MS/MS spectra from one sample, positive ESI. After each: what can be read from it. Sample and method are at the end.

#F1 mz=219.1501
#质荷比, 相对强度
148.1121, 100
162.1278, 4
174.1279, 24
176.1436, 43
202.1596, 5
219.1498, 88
Likely formula C13H18N2O ([M+H]+, ion C13H19N2O+). tR 1.3 min.
Annotated peaks: m/z 219.1498 precursor; m/z 176.1436 C12H18N+ (loss of HNCO); m/z 174.1279 C12H16N+ (loss of CH3NO); m/z 162.1278 C11H16N+ (loss of C2H3NO); m/z 148.1121 C10H14N+ (loss of C3H5NO)

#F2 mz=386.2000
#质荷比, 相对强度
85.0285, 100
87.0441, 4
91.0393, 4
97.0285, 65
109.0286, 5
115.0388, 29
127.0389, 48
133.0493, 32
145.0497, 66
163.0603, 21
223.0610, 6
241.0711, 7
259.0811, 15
Tentative formulas, best first: C19H32NO5S+ (87% of fragment height). The first would be C19H31NO5S as [M+H]+. If C19H32NO5S+: assigned ions: 223.0610 C11H11O5+, 163.0603 C6H11O5+, 145.0497 C6H9O4+, 133.0493 C5H9O4+, 127.0389 C6H7O3+, 115.0388 C5H7O3+, 109.0286 C6H5O2+, 97.0285 C5H5O2+, 91.0393 C3H7O3+, 87.0441 C4H7O2+, 85.0285 C4H5O2+. tR 1.5 min.

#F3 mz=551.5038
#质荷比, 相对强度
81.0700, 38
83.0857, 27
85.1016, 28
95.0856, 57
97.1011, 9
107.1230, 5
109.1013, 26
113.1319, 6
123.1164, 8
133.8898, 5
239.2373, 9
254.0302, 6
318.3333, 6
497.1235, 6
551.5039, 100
Tentative composition C35H67O4+. tR 5.0 min.
Annotated peaks: m/z 551.5039 precursor; m/z 239.2373 C16H31O+; m/z 123.1164 C9H15+; m/z 113.1319 C8H17+; m/z 109.1013 C8H13+; m/z 97.1011 C7H13+; m/z 95.0856 C7H11+; m/z 85.1016 C6H13+; m/z 83.0857 C6H11+; m/z 81.0700 C6H9+

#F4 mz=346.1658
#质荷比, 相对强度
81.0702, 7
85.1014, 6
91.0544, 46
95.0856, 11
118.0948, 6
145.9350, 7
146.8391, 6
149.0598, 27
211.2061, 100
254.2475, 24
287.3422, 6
Tentative composition C19H24NO5+. The call may need more than this one scan. tR 5.0 min.

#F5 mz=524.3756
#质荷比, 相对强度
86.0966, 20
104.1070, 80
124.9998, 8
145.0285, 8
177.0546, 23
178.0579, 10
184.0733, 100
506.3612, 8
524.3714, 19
Tentative formulas, best first: C33H50NO4+ (82% of fragment height). The first would be C33H49NO4 as [M+H]+. If C33H50NO4+: peaks explained: 506.3612 C33H48NO3+, 177.0546 C10H9O3+, 145.0285 C9H5O2+, 104.1070 C5H14NO+, 86.0966 C5H12N+. tR 5.4 min.

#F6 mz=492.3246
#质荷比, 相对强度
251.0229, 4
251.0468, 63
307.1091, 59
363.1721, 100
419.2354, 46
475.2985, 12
[M+NH4]+ of C28H43O4P; best candidate, uncertain: bis(2,4-ditert-butylphenyl) hydrogen phosphate, CC(C)(C)c1ccc(OP(=O)(O)Oc2ccc(C(C)(C)C)cc2C(C)(C)C)c(C(C)(C)C)c1. tR 5.6 min.
Annotated peaks: m/z 475.2985 C28H44O4P+ (loss of NH3); m/z 419.2354 C24H36O4P+ (loss of C4H11N); m/z 363.1721 C20H28O4P+ (loss of C8H19N); m/z 307.1091 C16H20O4P+ (loss of C12H27N); m/z 251.0468 C12H12O4P+
Chance of each structure for C28H43O4P [M+NH4]+: bis(2,4-ditert-butylphenyl) hydrogen phosphate, CC(C)(C)c1ccc(OP(=O)(O)Oc2ccc(C(C)(C)C)cc2C(C)(C)C)c(C(C)(C)C)c1 64%; bis(2,6-ditert-butylphenyl) hydrogen phosphate, CC(C)(C)c1cccc(C(C)(C)C)c1OP(=O)(O)Oc1c(C(C)(C)C)cccc1C(C)(C)C 4%; bis(3,5-ditert-butylphenyl) hydrogen phosphate, CC(C)(C)c1cc(OP(=O)(O)Oc2cc(C(C)(C)C)cc(C(C)(C)C)c2)cc(C(C)(C)C)c1 3%; other 29%

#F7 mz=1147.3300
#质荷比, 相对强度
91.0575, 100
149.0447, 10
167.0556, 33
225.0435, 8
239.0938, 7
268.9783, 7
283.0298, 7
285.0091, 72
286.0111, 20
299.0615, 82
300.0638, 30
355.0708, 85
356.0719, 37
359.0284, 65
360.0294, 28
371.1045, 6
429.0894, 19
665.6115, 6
Likely siloxane background ion. tR 5.9 min.

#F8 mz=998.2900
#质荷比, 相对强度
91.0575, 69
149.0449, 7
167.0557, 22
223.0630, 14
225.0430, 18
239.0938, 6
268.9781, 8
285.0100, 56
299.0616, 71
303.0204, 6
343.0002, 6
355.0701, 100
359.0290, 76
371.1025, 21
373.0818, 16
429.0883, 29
Likely siloxane background ion. tR 6.0 min.

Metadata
Organism or sample type: Cucumis melo
Instrument: Q Exactive
Preparation in this study: Melon root extracts analysed by LC-MS/MS on a Q Exactive; root sections start, middle and end sampled 5 days after bacterization.
Material: root, end section
Time: 5 days
Project: bacterized roots
